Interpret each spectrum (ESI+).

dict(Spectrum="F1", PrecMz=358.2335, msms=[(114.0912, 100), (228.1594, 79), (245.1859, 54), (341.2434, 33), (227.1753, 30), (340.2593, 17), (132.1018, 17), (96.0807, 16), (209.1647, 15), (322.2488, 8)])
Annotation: C17H32N3O5+; most likely C17H31N3O5 as [M+H]+. No structure assigned. (p = 0.75). RT = 210 s.
Assigned peaks: 96.0807 = C6H10N+ | 114.0912 = C6H12NO+ | 132.1018 = C6H14NO2+ | 209.1647 = C12H21N2O+ (loss of C5H11NO4) | 227.1753 = C12H23N2O2+ (loss of C5H9NO3) | 228.1594 = C12H22NO3+ (loss of C5H10N2O2) | 245.1859 = C12H25N2O3+ (loss of C5H7NO2)
Structure candidates for C17H31N3O5 [M+H]+, most likely first: NC(=O)CCCCCNC(=O)CCCCCNC(=O)CCCC(=O)O (in silico), p=0.16 | something else, p=0.84

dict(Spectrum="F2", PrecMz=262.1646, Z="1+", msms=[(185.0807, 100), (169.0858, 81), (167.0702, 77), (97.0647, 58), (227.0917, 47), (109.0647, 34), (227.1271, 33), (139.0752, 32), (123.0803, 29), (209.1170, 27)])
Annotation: C12H24NO5+; most likely C12H20O5 as [M+NH4]+. No structure assigned. (p = 0.81). RT = 213 s.
Assigned peaks: 97.0647 = C6H9O+ (loss of C6H15NO4) | 109.0647 = C7H9O+ (loss of C5H15NO4) | 139.0752 = C8H11O2+ (loss of C4H13NO3) | 167.0702 = C9H11O3+ (loss of C3H13NO2) | 169.0858 = C9H13O3+ (loss of C3H11NO2) | 185.0807 = C9H13O4+ (loss of C3H11NO) | 209.1170 = C12H17O3+ (loss of 2 H2O + NH3) | 227.1271 = C12H19O4+ (loss of H2O + NH3)

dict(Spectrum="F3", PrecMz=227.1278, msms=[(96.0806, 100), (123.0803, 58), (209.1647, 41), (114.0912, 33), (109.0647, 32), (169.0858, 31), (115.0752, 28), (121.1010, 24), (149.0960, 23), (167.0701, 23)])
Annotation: Tentative composition C12H19O4+. Another ion of the same compound would help confirm this. (p = 0.71). RT = 214 s.
Assigned peaks: 109.0647 = C7H9O+ (loss of C5H10O3) | 115.0752 = C6H11O2+ (loss of C6H8O2) | 149.0960 = C10H13O+ (loss of C2H6O3) | 167.0701 = C9H11O3+ (loss of C3H8O) | 169.0858 = C9H13O3+ (loss of C3H6O)

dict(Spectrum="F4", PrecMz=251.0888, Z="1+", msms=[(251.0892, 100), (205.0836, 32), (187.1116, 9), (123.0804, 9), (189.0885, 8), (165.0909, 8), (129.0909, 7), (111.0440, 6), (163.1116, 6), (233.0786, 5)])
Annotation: Tentative composition C11H16NaO5+. (p = 0.66). RT = 215 s.
Assigned peaks: 111.0440 = C6H7O2+ (loss of C5H9NaO3) | 129.0909 = C7H13O2+ (loss of C4H3NaO3) | 165.0909 = C10H13O2+ (loss of CH3NaO3) | 189.0885 = C10H14NaO2+ (loss of CH2O3) | 205.0836 = C10H14NaO3+ (loss of CH2O2) | 233.0786 = C11H14NaO4+ (loss of H2O) | 251.0892 = precursor

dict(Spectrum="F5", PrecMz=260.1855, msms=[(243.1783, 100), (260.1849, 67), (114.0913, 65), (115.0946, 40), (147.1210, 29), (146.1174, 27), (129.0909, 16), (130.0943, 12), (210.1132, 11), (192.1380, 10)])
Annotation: Tentative composition C13H26NO4+. RT = 215 s

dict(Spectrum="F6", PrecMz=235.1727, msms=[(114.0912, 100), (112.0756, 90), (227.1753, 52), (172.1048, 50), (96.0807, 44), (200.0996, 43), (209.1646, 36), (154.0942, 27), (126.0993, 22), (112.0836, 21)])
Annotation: No annotation. RT = 217 s

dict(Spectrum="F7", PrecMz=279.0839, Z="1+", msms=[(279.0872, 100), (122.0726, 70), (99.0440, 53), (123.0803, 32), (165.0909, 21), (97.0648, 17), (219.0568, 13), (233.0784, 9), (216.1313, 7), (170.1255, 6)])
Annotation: Formula candidates: C12H16NaO6+ (74% of fragment height). Precursor loses CH2O2 to 233.0784. Small ions: 165.0909 C10H13O2+, 99.0440 C5H7O2+, 97.0648 C6H9O+. RT = 223 s

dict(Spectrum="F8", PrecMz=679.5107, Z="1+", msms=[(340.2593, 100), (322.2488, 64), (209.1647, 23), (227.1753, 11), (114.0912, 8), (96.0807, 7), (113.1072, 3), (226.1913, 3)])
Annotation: Tentative composition C36H67N6O6+. (p = 0.81). RT = 227 s.
Assigned peaks: 96.0807 = C6H10N+ | 114.0912 = C6H12NO+ | 209.1647 = C12H21N2O+ | 227.1753 = C12H23N2O2+ | 322.2488 = C18H32N3O2+ | 340.2593 = C18H34N3O3+

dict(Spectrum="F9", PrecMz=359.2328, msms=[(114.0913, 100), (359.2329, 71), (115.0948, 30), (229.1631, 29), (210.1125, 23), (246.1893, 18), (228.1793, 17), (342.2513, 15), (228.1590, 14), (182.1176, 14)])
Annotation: Formula candidates: C21H31N2O3+ (55% of fragment height). Small ions: 114.0913 C6H12NO+. RT = 229 s

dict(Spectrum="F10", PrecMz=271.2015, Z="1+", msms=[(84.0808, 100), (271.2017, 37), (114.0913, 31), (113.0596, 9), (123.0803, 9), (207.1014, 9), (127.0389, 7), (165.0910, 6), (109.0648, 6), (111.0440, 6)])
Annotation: Tentative composition C14H27N2O3+. Another ion of the same compound would help confirm this. (p = 0.84). RT = 231 s.
Assigned peaks: 84.0808 = C5H10N+ (loss of C9H17NO3) | 109.0648 = C7H9O+ (loss of C7H18N2O2) | 111.0440 = C6H7O2+ (loss of C8H20N2O) | 113.0596 = C6H9O2+ (loss of C8H18N2O) | 114.0913 = C6H12NO+ (loss of C8H15NO2) | 127.0389 = C6H7O3+ (loss of C8H20N2) | 271.2017 = precursor

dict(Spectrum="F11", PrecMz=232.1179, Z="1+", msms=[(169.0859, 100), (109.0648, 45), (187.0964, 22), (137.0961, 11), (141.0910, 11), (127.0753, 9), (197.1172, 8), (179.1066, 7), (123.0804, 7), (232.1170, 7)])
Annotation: C10H18NO5+; most likely C10H14O5 as [M+NH4]+. No structure assigned. This scan alone may not settle the call. (p = 0.90). RT = 232 s.
Assigned peaks: 109.0648 = C7H9O+ (loss of C3H9NO4) | 127.0753 = C7H11O2+ (loss of C3H7NO3) | 141.0910 = C8H13O2+ (loss of C2H5NO3) | 169.0859 = C9H13O3+ (loss of CH5NO2) | 187.0964 = C9H15O4+ (loss of CH3NO) | 232.1170 = precursor

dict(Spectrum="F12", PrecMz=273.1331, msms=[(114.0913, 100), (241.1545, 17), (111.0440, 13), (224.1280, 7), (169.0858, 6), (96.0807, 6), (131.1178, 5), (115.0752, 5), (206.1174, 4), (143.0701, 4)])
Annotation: Ion formula C13H21O6+; adduct and structure open. This scan alone may not settle the call. Much of the strong signal is not assigned to this ion. RT = 237 s

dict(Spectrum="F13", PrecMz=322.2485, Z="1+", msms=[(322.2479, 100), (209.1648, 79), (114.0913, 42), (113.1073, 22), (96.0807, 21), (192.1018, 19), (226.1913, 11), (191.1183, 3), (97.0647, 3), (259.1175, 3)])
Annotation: Tentative composition C18H32N3O2+. (p = 0.83). RT = 239 s.
Assigned peaks: 96.0807 = C6H10N+ | 97.0647 = C6H9O+ | 113.1073 = C6H13N2+ | 114.0913 = C6H12NO+ | 191.1183 = C11H15N2O+ (loss of C7H17NO) | 192.1018 = C11H14NO2+ (loss of C7H18N2) | 209.1648 = C12H21N2O+ (loss of C6H11NO) | 226.1913 = C12H24N3O+ (loss of C6H8O) | 322.2479 = precursor

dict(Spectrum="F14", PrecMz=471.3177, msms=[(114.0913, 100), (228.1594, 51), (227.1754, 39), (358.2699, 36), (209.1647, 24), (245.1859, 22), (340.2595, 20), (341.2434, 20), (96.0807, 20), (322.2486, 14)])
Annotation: C23H43N4O6+; most likely C23H42N4O6 as [M+H]+. No structure assigned. (p = 0.87). RT = 246 s.
Assigned peaks: 96.0807 = C6H10N+ | 114.0913 = C6H12NO+ | 209.1647 = C12H21N2O+ | 227.1754 = C12H23N2O2+ | 228.1594 = C12H22NO3+ | 245.1859 = C12H25N2O3+ | 322.2486 = C18H32N3O2+ (loss of C5H11NO4) | 340.2595 = C18H34N3O3+ (loss of C5H9NO3) | 341.2434 = C18H33N2O4+ (loss of C5H10N2O2) | 358.2699 = C18H36N3O4+ (loss of C5H7NO2)
Structure candidates for C23H42N4O6 [M+H]+, most likely first: NC(=O)CCCCCNC(=O)CCCCCNC(=O)CCCCCNC(=O)CCCC(=O)O (in silico), p=0.10 | something else, p=0.90

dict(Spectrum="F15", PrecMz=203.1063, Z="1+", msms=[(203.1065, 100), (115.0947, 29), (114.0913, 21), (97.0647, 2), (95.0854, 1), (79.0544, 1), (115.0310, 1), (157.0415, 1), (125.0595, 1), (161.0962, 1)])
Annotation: Tentative composition C13H15O2+. May be an in-source fragment. RT = 252 s

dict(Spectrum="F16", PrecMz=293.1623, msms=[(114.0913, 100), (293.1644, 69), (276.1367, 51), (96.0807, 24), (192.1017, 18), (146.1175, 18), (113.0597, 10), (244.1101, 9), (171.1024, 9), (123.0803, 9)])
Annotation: Formula candidates: C13H26ClN2O3+ (75% of fragment height). Precursor loses NH3 to 276.1367. Small ions: 146.1175 C7H16NO2+, 114.0913 C6H12NO+, 113.0597 C6H9O2+, 96.0807 C6H10N+. RT = 255 s

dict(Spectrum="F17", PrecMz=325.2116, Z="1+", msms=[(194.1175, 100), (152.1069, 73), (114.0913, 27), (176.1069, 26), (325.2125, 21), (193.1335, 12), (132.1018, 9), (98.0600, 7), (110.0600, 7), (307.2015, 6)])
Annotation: C17H29N2O4+; most likely C17H28N2O4 as [M+H]+. No structure assigned. (p = 0.83). RT = 255 s.
Assigned peaks: 98.0600 = C5H8NO+ | 110.0600 = C6H8NO+ | 114.0913 = C6H12NO+ | 132.1018 = C6H14NO2+ (loss of C11H15NO2) | 152.1069 = C9H14NO+ (loss of C8H15NO3) | 176.1069 = C11H14NO+ (loss of C6H15NO3) | 193.1335 = C11H17N2O+ (loss of C6H12O3) | 194.1175 = C11H16NO2+ (loss of C6H13NO2) | 307.2015 = C17H27N2O3+ (loss of H2O) | 325.2125 = precursor
Structure candidates for C17H28N2O4 [M+H]+, most likely first: C#CCCC(=O)NCCCCCC(=O)NCCCCCC(=O)O (in silico), p=0.10 | something else, p=0.90

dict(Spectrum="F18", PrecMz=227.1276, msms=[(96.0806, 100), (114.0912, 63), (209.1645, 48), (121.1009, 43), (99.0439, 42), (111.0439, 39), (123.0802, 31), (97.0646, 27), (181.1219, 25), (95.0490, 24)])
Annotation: C12H19O4+; most likely C12H18O4 as [M+H]+. No structure assigned. This scan alone may not settle the call. (p = 0.80). RT = 256 s.
Assigned peaks: 95.0490 = C6H7O+ (loss of C6H12O3) | 97.0646 = C6H9O+ (loss of C6H10O3) | 99.0439 = C5H7O2+ (loss of C7H12O2) | 111.0439 = C6H7O2+ (loss of C6H12O2) | 181.1219 = C11H17O2+ (loss of CH2O2)

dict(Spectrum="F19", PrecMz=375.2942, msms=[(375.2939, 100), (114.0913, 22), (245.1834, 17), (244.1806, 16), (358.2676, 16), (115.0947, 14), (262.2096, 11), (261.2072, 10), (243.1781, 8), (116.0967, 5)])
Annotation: Precursor loses NH3 to 358.2676. Small ions: 114.0913 C6H12NO+. RT = 258 s

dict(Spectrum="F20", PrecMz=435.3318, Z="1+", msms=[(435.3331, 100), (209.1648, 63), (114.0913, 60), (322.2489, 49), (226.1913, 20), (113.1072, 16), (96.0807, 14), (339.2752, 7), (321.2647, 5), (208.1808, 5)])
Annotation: Tentative composition C24H43N4O3+. Another ion of the same compound would help confirm this. (p = 0.60). RT = 268 s.
Assigned peaks: 96.0807 = C6H10N+ | 113.1072 = C6H13N2+ | 114.0913 = C6H12NO+ | 208.1808 = C12H22N3+ | 209.1648 = C12H21N2O+ | 226.1913 = C12H24N3O+ | 321.2647 = C18H33N4O+ (loss of C6H10O2) | 322.2489 = C18H32N3O2+ (loss of C6H11NO) | 339.2752 = C18H35N4O2+ (loss of C6H8O) | 435.3331 = precursor

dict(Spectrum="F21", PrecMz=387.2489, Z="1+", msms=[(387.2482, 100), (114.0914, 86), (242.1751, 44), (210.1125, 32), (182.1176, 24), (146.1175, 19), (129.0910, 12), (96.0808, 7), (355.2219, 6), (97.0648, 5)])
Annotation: Formula candidates: C19H35N2O6+ (85% of fragment height). Top candidate: [M+H]+ of C19H34N2O6. If C19H35N2O6+: main product ions: 355.2219 C18H31N2O5+, 242.1751 C13H24NO3+, 210.1125 C11H16NO3+, 182.1176 C10H16NO2+, 146.1175 C7H16NO2+, 129.0910 C7H13O2+, 114.0914 C6H12NO+, 97.0648 C6H9O+, 96.0808 C6H10N+. RT = 272 s

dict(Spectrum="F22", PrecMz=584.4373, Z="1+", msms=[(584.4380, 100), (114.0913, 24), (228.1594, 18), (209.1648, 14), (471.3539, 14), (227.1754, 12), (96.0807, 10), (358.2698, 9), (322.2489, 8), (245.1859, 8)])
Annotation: [M+H]+ of C30H57N5O6, probably NCCCCCC(=O)NCCCCCC(=O)NCCCCCC(=O)NCCCCCC(=O)NCCCCCC(=O)O. (p = 0.80). RT = 282 s.
Assigned peaks: 96.0807 = C6H10N+ | 114.0913 = C6H12NO+ from *C(=O)CCCCCN | 209.1648 = C12H21N2O+ | 227.1754 = C12H23N2O2+ from *C(=O)CCCCCNC(=O)CCCCCN | 228.1594 = C12H22NO3+ from *CCCCCC(=O)NCCCCCC(=O)O | 245.1859 = C12H25N2O3+ from *NCCCCCC(=O)NCCCCCC(=O)O | 322.2489 = C18H32N3O2+ | 358.2698 = C18H36N3O4+ from *NCCCCCC(=O)NCCCCCC(=O)NCCCCCC(=O)O | 471.3539 = C24H47N4O5+ from *NCCCCCC(=O)NCCCCCC(=O)NCCCCCC(=O)NCCCCCC(=O)O | 584.4380 = precursor
Structure candidates for C30H57N5O6 [M+H]+, most likely first: NCCCCCC(=O)NCCCCCC(=O)NCCCCCC(=O)NCCCCCC(=O)NCCCCCC(=O)O, p=0.80 | something else, p=0.20

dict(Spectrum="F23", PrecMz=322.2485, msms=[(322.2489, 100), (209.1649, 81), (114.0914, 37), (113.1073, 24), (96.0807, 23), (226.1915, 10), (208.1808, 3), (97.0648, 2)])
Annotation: Tentative composition C18H32N3O2+. (p = 0.83). RT = 283 s.
Assigned peaks: 96.0807 = C6H10N+ | 113.1073 = C6H13N2+ | 114.0914 = C6H12NO+ | 209.1649 = C12H21N2O+ (loss of C6H11NO) | 226.1915 = C12H24N3O+ (loss of C6H8O) | 322.2489 = precursor

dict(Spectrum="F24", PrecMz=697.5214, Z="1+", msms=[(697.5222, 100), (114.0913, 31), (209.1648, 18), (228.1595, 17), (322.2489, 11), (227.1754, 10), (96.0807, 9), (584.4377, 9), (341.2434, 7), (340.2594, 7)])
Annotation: [M+H]+ of C36H68N6O7, probably NCCCCCC(=O)NCCCCCC(=O)NCCCCCC(=O)NCCCCCC(=O)NCCCCCC(=O)NCCCCCC(=O)O. (p = 0.79). RT = 283 s.
Assigned peaks: 96.0807 = C6H10N+ | 114.0913 = C6H12NO+ from *C(=O)CCCCCN | 209.1648 = C12H21N2O+ | 227.1754 = C12H23N2O2+ from *C(=O)CCCCCNC(=O)CCCCCN | 228.1595 = C12H22NO3+ from *CCCCCC(=O)NCCCCCC(=O)O | 322.2489 = C18H32N3O2+ | 340.2594 = C18H34N3O3+ from *C(=O)CCCCCNC(=O)CCCCCNC(=O)CCCCCN | 341.2434 = C18H33N2O4+ from *CCCCCC(=O)NCCCCCC(=O)NCCCCCC(=O)O | 584.4377 = C30H58N5O6+ (loss of C6H11NO) | 697.5222 = precursor
Structure candidates for C36H68N6O7 [M+H]+, most likely first: NCCCCCC(=O)NCCCCCC(=O)NCCCCCC(=O)NCCCCCC(=O)NCCCCCC(=O)NCCCCCC(=O)O, p=0.79 | something else, p=0.21

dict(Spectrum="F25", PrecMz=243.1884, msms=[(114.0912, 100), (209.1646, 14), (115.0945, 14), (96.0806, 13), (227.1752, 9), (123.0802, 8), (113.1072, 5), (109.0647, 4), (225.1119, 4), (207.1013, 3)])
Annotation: Small ions: 96.0806 C6H10N+. RT = 289 s

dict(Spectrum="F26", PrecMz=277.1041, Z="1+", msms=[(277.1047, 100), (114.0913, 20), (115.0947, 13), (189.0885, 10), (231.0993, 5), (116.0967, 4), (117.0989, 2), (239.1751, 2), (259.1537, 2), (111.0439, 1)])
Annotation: Tentative composition C13H18NaO5+. This scan alone may not settle the call. RT = 290 s

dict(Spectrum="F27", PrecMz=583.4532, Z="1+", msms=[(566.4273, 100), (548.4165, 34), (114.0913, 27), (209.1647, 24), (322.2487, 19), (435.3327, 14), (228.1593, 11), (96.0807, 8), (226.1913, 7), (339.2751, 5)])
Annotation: C30H59N6O5+; most likely C30H55N5O5 as [M+NH4]+. No structure assigned. (p = 0.73). RT = 295 s.
Assigned peaks: 96.0807 = C6H10N+ | 114.0913 = C6H12NO+ | 209.1647 = C12H21N2O+ | 226.1913 = C12H24N3O+ | 228.1593 = C12H22NO3+ | 322.2487 = C18H32N3O2+ | 339.2751 = C18H35N4O2+ | 435.3327 = C24H43N4O3+ (loss of C6H16N2O2) | 548.4165 = C30H54N5O4+ (loss of H2O + NH3) | 566.4273 = C30H56N5O5+ (loss of NH3)
Structure candidates for C30H55N5O5 [M+NH4]+, most likely first: O=C1CCCCCNC(=O)CCCCCNC(=O)CCCCCNC(=O)CCCCCNC(=O)CCCCCN1, p=0.49 | something else, p=0.51

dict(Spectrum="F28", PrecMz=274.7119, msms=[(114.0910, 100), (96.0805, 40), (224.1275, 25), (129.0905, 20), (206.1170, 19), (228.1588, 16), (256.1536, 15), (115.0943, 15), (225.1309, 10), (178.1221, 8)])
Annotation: Unassigned. RT = 295 s

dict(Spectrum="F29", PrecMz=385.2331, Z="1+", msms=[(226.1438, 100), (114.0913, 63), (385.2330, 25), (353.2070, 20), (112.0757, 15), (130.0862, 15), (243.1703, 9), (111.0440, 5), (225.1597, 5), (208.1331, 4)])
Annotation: Tentative composition C19H33N2O6+. (p = 0.67). RT = 298 s.
Assigned peaks: 111.0440 = C6H7O2+ | 112.0757 = C6H10NO+ | 114.0913 = C6H12NO+ | 130.0862 = C6H12NO2+ | 225.1597 = C12H21N2O2+ (loss of C7H12O4) | 226.1438 = C12H20NO3+ (loss of C7H13NO3) | 243.1703 = C12H23N2O3+ (loss of C7H10O3) | 353.2070 = C18H29N2O5+ (loss of CH4O) | 385.2330 = precursor

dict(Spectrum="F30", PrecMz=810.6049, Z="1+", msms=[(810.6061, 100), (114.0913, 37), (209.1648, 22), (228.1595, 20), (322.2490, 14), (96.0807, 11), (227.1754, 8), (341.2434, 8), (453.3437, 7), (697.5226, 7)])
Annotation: C42H80N7O8+; most likely C42H79N7O8 as [M+H]+. No structure assigned. (p = 0.76). RT = 298 s.
Assigned peaks: 96.0807 = C6H10N+ | 114.0913 = C6H12NO+ | 209.1648 = C12H21N2O+ | 227.1754 = C12H23N2O2+ | 228.1595 = C12H22NO3+ | 322.2490 = C18H32N3O2+ | 341.2434 = C18H33N2O4+ | 453.3437 = C24H45N4O4+ | 697.5226 = C36H69N6O7+ (loss of C6H11NO) | 810.6061 = precursor
Structure candidates for C42H79N7O8 [M+H]+, most likely first: NCCCCCC(=O)NCCCCCC(=O)NCCCCCC(=O)NCCCCCC(=O)NCCCCCC(=O)NCCCCCC(=O)NCCCCCC(=O)O (in silico), p=0.17 | something else, p=0.83

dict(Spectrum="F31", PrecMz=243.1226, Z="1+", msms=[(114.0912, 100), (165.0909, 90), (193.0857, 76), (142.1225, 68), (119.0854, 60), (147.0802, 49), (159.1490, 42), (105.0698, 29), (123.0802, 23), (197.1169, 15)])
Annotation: C12H19O5+; most likely C12H18O5 as [M+H]+. No structure assigned. (p = 0.91). RT = 307 s.
Assigned peaks: 105.0698 = C8H9+ (loss of C4H10O5) | 119.0854 = C9H11+ (loss of C3H8O5) | 147.0802 = C10H11O+ (loss of C2H8O4) | 165.0909 = C10H13O2+ (loss of C2H6O3) | 193.0857 = C11H13O3+ (loss of CH6O2) | 197.1169 = C11H17O3+ (loss of CH2O2)

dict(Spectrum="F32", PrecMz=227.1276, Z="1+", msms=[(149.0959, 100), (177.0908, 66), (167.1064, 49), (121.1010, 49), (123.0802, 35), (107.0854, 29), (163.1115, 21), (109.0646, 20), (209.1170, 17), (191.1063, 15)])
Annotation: C12H19O4+; most likely C12H18O4 as [M+H]+. No structure assigned. (p = 0.87). RT = 307 s.
Assigned peaks: 107.0854 = C8H11+ (loss of C4H8O4) | 109.0646 = C7H9O+ (loss of C5H10O3) | 149.0959 = C10H13O+ (loss of C2H6O3) | 163.1115 = C11H15O+ (loss of CH2O2 + H2O) | 167.1064 = C10H15O2+ (loss of C2H4O2) | 177.0908 = C11H13O2+ (loss of CH6O2) | 191.1063 = C12H15O2+ (loss of 2 H2O) | 209.1170 = C12H17O3+ (loss of H2O)

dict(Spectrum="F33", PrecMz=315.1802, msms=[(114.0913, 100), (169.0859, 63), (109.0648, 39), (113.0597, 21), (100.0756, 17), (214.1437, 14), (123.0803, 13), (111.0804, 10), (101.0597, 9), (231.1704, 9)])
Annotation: Ion formula C16H27O6+; adduct and structure open. (p = 0.91). RT = 311 s.
Assigned peaks: 101.0597 = C5H9O2+ | 109.0648 = C7H9O+ | 111.0804 = C7H11O+ | 113.0597 = C6H9O2+ | 169.0859 = C9H13O3+ (loss of C7H14O3)

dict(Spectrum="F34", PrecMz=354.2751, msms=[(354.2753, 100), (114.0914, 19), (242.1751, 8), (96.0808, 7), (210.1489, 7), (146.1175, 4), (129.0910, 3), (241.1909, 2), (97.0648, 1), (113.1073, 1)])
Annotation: Tentative composition C19H36N3O3+. (p = 0.62). RT = 312 s.
Assigned peaks: 96.0808 = C6H10N+ | 97.0648 = C6H9O+ | 113.1073 = C6H13N2+ | 114.0914 = C6H12NO+ | 129.0910 = C7H13O2+ | 146.1175 = C7H16NO2+ | 210.1489 = C12H20NO2+ (loss of C7H16N2O) | 241.1909 = C13H25N2O2+ (loss of C6H11NO) | 242.1751 = C13H24NO3+ (loss of C6H12N2) | 354.2753 = precursor

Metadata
Source given for the study: environmental samples
Mass spectrometer: Q Exactive
Method: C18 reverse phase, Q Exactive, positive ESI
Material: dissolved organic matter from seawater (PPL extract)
Extract: solid phase extraction (PPL), methanol
Dataset: Lab ETNP 2017 and 2018
